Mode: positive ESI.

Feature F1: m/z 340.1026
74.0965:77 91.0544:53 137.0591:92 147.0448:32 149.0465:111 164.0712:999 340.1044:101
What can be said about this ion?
Small ions: 91.0544 C7H7+, 74.0965 C4H12N+. No confident formula. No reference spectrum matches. Elutes at 699 s.

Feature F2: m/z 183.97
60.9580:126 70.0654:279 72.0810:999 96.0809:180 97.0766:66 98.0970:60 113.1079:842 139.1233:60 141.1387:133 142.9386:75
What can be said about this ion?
No confident formula. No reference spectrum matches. Elutes at 853 s.

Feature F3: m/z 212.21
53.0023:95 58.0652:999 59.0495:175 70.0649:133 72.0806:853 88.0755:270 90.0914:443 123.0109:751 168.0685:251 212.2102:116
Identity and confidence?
Small ions: 72.0806 C4H10N+, 70.0649 C4H8N+. No confident formula. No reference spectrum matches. Elutes at 788 s.

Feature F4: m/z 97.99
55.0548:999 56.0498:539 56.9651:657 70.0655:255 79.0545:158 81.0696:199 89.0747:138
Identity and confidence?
No confident formula. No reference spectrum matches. Elutes at 856 s.

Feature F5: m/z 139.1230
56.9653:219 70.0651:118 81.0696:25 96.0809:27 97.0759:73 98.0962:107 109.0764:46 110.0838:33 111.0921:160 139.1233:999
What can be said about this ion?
The ion at 70.0651 would be the monomer if this is a proton-bound dimer. Small ions: 111.0921 C6H11N2+, 109.0764 C6H9N2+, 98.0962 C6H12N+, 97.0759 C5H9N2+, 96.0809 C6H10N+, 81.0696 C6H9+, 70.0651 C4H8N+. No confident formula. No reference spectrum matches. Elutes at 784 s.

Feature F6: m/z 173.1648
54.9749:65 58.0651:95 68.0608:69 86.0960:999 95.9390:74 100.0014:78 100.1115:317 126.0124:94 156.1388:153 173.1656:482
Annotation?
Small ions: 86.0960 C5H12N+, 58.0651 C3H8N+. No confident formula. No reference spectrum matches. Elutes at 886 s.

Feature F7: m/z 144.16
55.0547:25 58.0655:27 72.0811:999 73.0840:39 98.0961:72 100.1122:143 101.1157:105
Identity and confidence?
No confident formula. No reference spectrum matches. Elutes at 878 s.

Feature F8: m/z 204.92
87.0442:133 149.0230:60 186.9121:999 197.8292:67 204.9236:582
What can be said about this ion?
Likely inorganic or metal-containing ion. (p = 0.65). Elutes at 771 s.

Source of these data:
Organism or sample type: Homo sapiens
Acquired on: Q Exactive
Study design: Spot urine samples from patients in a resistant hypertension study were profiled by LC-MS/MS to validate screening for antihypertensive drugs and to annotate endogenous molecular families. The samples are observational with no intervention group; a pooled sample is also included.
Extract: chloroform/methanol/water (1:3:1)
Clinical group: resistant hypertension patients
Smoking: NonSmoker
Method: pHILIC, Q Exactive, positive mode MS/MS
Material: urine
Title: Urine LC-MS/MS data used for Antihypertensive Drug Screening Validation Study
Keywords: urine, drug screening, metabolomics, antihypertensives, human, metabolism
